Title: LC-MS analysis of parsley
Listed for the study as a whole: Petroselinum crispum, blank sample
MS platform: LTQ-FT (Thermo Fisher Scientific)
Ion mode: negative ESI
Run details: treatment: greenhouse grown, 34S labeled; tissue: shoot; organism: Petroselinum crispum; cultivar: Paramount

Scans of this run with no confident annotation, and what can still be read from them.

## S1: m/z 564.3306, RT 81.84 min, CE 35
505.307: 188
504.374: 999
Ion formula probably C27H51NO9P-. This scan alone may not settle the call. Much of the strong signal is not assigned to this ion.

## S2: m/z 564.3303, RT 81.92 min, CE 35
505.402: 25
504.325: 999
Ion formula probably C27H51NO9P-. This scan alone may not settle the call.

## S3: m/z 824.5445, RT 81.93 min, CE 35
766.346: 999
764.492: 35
Ion formula probably C45H79NO10P-. Much of the strong signal is not assigned to this ion.

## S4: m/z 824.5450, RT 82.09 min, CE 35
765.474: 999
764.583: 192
Tentatively the lipid PE 38:5 (C43H76NO8P, [M+CH3COO]-). This scan alone may not settle the call. Confidence 0.67.
Fragment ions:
  765.474 C42H70O10P-

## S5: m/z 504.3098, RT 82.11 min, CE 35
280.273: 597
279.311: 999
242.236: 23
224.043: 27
Ion formula probably C25H47NO7P-. Another ion of the same compound would help confirm this.

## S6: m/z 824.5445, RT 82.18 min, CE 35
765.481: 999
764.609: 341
Ion formula probably C45H79NO10P-. This scan alone may not settle the call. Much of the strong signal is not assigned to this ion.

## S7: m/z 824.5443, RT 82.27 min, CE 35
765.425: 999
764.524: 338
Ion formula probably C45H79NO10P-. Much of the strong signal is not assigned to this ion.

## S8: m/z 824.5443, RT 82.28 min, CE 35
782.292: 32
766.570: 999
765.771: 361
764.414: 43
Ion formula probably C45H79NO10P-. Much of the strong signal is not assigned to this ion.

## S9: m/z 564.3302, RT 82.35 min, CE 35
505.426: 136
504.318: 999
The ion is C27H51NO9P-.

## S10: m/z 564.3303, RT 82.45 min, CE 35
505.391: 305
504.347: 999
Ion formula probably C27H51NO9P-. This scan alone may not settle the call. Confidence 0.81.

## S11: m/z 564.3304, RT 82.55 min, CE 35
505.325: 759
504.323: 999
Ion formula probably C27H51NO9P-. This scan alone may not settle the call. Confidence 0.81.

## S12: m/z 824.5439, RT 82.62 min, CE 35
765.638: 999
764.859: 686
Ion formula probably C45H79NO10P-. Much of the strong signal is not assigned to this ion.

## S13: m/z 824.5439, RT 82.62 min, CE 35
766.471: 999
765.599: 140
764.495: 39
Ion formula probably C45H79NO10P-.

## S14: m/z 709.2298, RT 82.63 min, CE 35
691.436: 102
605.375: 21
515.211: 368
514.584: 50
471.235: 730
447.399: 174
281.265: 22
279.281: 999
Ranked ion formulas (unconfirmed): C28H41N2O19-, score 0.14.

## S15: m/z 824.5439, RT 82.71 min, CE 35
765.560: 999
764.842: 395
Ion formula probably C45H79NO10P-. Much of the strong signal is not assigned to this ion.
